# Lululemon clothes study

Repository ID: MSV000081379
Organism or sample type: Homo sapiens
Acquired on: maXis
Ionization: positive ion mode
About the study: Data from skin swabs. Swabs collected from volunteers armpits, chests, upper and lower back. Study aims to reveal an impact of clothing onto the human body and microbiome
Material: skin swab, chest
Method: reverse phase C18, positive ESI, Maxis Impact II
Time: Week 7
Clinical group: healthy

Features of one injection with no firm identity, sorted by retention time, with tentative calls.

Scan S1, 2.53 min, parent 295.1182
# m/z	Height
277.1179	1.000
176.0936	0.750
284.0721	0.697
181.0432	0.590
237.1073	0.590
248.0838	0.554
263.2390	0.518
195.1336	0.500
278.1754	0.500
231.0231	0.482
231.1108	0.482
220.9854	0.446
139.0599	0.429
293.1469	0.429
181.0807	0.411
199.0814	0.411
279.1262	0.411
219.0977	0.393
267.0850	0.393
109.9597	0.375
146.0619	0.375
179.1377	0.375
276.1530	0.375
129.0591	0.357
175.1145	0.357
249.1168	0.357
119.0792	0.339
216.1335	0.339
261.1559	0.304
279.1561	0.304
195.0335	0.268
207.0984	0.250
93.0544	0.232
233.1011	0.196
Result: Precursor loses C2H4 to 267.0850. Small ions: 93.0544 C3H9O3+.

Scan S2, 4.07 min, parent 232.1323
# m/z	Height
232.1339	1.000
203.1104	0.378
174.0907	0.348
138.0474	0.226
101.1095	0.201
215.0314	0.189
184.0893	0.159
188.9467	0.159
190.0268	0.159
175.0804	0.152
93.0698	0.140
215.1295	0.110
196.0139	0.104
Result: Ion formula C14H18NO2+; adduct and structure open. This scan alone may not settle the call.

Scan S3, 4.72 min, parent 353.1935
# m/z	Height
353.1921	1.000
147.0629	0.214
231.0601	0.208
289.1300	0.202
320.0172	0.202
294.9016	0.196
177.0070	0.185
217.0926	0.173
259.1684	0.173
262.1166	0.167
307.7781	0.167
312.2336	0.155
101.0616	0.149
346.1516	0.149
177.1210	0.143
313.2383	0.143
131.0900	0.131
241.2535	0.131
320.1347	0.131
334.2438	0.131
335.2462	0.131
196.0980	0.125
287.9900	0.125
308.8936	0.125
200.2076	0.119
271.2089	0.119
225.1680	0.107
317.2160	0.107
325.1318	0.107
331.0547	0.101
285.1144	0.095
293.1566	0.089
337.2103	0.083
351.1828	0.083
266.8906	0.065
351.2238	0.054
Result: Precursor loses HCl to 317.2160. Small ions: 101.0616 C5H9O2+.

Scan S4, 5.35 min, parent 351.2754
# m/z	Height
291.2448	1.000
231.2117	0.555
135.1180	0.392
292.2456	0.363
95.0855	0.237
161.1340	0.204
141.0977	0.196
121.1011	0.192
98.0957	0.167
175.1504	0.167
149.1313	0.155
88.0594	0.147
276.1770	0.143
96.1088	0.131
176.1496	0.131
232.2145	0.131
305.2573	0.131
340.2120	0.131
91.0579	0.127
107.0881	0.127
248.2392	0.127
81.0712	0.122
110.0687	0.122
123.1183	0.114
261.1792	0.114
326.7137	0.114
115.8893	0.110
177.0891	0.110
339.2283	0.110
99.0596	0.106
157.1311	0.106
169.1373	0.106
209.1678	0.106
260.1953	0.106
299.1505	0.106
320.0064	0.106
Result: Small ions: 135.1180 C10H15+, 123.1183 C9H15+, 98.0957 C6H12N+, 81.0712 C6H9+.

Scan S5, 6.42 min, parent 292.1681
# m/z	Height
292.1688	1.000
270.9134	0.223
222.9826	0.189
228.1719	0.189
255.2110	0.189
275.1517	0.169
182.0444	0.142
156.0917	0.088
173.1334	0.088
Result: Best ion formula, uncertain: C18H23NNaO+. This ion alone may not settle the call.

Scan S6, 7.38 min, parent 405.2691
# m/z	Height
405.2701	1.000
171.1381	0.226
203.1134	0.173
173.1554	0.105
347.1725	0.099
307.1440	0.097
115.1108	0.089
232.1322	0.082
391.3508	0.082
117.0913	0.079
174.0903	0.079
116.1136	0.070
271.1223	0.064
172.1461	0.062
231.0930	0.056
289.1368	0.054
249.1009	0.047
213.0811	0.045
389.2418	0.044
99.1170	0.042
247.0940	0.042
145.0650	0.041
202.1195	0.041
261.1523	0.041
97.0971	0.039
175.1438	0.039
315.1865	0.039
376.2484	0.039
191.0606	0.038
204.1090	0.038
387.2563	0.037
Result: Tentative formulas, best first: C18H37N4O6+ (66% of fragment height). Precursor loses H2O to 387.2563. Small ions: 99.1170 C7H15+.
